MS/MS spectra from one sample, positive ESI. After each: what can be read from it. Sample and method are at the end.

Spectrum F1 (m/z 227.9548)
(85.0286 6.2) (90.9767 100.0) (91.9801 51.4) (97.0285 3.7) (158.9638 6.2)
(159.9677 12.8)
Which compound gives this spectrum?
Likely inorganic or metal-containing ion. Eluted at 38 s.

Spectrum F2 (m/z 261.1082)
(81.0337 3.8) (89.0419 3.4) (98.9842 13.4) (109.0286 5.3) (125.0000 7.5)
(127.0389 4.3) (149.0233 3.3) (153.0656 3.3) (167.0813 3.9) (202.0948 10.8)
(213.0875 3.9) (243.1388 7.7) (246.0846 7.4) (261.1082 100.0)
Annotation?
Fragments with one fitting formula: 167.0813 C8H11N2O2+, 153.0656 C7H9N2O2+, 127.0389 C6H7O3+, 109.0286 C6H5O2+, 81.0337 C5H5O+. Eluted at 40 s.

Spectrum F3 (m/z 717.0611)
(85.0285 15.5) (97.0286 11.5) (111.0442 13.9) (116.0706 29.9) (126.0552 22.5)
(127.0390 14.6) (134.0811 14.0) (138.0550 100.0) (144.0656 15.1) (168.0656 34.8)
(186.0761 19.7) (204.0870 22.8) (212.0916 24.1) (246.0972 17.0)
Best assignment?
Fragments with one fitting formula: 168.0656 C8H10NO3+, 144.0656 C6H10NO3+, 138.0550 C7H8NO2+, 134.0811 C5H12NO3+, 127.0390 C6H7O3+, 126.0552 C6H8NO2+, 116.0706 C5H10NO2+, 111.0442 C6H7O2+, 97.0286 C5H5O2+, 85.0285 C4H5O2+. Eluted at 42 s.

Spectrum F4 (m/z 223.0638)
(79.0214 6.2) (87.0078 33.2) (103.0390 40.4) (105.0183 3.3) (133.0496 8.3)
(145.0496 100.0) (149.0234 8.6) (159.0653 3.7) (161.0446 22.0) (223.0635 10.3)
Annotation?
Fragments with one fitting formula: 161.0446 C6H9O5+, 145.0496 C6H9O4+, 133.0496 C5H9O4+, 103.0390 C4H7O3+, 87.0078 C3H3O3+. Eluted at 42 s.

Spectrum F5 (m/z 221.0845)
(87.0442 5.1) [C4H7O2+] (101.0234 27.3) [C4H5O3+] (117.0546 6.5) [C5H9O3+] (119.0340 28.7) [C4H7O4+] (159.0653 100.0) [C7H11O4+]
(221.0854 5.6) [C9H17O4S+ (precursor)]
Which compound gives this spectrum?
Likely formula C9H17O4S ([M]+, ion C9H17O4S+). Eluted at 45 s.
Candidates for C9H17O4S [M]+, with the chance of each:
  COC(=O)CC(=O)OCCC[S+](C)C (in silico) 0.12
  none of these 0.88

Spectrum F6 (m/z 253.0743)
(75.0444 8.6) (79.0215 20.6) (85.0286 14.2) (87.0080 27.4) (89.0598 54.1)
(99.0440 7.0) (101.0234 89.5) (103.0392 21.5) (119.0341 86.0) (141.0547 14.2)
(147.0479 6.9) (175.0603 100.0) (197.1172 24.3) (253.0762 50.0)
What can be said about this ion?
Formula candidates: C9H17O6S+ (score 0.76, explains 80%). Top candidate: [M+H]+ of C9H16O6S. If C9H17O6S+: assigned ions: 175.0603 C7H11O5+, 147.0479 C6H11O2S+, 141.0547 C7H9O3+, 119.0341 C4H7O4+, 103.0392 C4H7O3+, 101.0234 C4H5O3+, 99.0440 C5H7O2+, 89.0598 C4H9O2+, 87.0080 C3H3O3+, 85.0286 C4H5O2+, 79.0215 C2H7OS+, 75.0444 C3H7O2+. Eluted at 56 s.

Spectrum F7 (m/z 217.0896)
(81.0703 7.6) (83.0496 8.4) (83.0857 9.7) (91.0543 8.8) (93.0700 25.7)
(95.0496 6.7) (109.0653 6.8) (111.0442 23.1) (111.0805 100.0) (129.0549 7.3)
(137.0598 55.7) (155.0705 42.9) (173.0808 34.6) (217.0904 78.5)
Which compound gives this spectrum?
Formula candidates: C10H17O3S+ (score 0.55, explains 84%). If C10H17O3S+: peaks explained: 155.0705 C8H11O3+, 137.0598 C8H9O2+, 129.0549 C6H9O3+, 111.0805 C7H11O+, 111.0442 C6H7O2+, 109.0653 C7H9O+, 95.0496 C6H7O+, 93.0700 C7H9+, 91.0543 C7H7+, 83.0857 C6H11+, 83.0496 C5H7O+, 81.0703 C6H9+. Eluted at 61 s.

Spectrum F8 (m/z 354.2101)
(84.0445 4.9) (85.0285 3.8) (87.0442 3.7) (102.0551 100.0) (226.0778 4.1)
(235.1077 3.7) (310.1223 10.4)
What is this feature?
Fragments with one fitting formula: 102.0551 C4H8NO2+. Formula candidates: C19H32NO3S+ (score 0.48, explains 55%). Eluted at 63 s.

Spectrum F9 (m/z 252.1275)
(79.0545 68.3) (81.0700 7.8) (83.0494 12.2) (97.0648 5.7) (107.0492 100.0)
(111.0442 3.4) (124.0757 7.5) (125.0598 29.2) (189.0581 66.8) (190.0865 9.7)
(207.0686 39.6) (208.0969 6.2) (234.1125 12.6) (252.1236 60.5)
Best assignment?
Losses from the precursor: C2H7N to 207.0686. Fragments with one fitting formula: 81.0700 C6H9+, 79.0545 C6H7+. Eluted at 72 s.

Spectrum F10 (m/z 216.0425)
(87.0442 100.0) [C4H7O2+] (112.0759 6.8) [C6H10NO+] (130.0056 91.7) [C5H5ClNO+] (130.0860 5.0) (142.0865 4.0)
(198.1491 18.1) (216.0426 71.0) [C9H11ClNO3+ (precursor)]
Identity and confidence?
Best ion formula, uncertain: C9H11ClNO3+. Eluted at 102 s.

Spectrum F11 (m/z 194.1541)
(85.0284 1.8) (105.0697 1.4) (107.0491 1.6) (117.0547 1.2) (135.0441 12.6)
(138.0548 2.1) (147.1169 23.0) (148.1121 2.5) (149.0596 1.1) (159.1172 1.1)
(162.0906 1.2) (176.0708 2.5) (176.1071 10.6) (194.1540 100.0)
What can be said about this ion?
Likely formula C12H19NO ([M+H]+, ion C12H20NO+). Eluted at 104 s.

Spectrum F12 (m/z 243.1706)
(100.1122 100.0) [C6H14N+] (243.1725 15.5) [C12H23N2O3+ (precursor)]
What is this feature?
Best ion formula, uncertain: C12H23N2O3+. Class: Carboxylic acids and derivatives. Eluted at 114 s.

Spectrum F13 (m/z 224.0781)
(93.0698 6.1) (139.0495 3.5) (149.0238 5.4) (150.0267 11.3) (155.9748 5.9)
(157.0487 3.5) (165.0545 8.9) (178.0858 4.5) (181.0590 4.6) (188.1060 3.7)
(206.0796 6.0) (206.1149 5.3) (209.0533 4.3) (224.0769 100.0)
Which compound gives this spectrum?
Fragments with one fitting formula: 93.0698 C7H9+. Eluted at 119 s.

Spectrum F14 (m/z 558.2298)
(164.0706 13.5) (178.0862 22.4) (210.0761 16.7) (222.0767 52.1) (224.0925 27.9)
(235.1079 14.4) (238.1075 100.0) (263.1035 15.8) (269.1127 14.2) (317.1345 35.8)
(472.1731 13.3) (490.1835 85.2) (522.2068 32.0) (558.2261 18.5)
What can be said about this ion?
Unassigned. Eluted at 122 s.

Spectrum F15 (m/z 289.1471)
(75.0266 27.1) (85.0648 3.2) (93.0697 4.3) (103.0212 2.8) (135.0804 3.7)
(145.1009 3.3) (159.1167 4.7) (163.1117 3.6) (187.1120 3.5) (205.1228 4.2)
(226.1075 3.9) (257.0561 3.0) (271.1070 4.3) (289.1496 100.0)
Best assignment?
Formula candidates: C14H25O4S+ (score 0.60, explains 73%). Top candidate: [M+H]+ of C14H24O4S. If C14H25O4S+: peaks explained: 205.1228 C13H17O2+, 187.1120 C13H15O+, 163.1117 C11H15O+, 159.1167 C12H15+, 145.1009 C11H13+, 135.0804 C9H11O+, 103.0212 C4H7OS+, 93.0697 C7H9+, 85.0648 C5H9O+, 75.0266 C3H7S+. Eluted at 122 s.

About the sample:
Source given for the study: Ocean Environmental Samples
MS platform: Q Exactive
Sample metadata: method: Q Exactive LC-MS
Study: 220420 PlumesBlooms EnvMetabOrbi
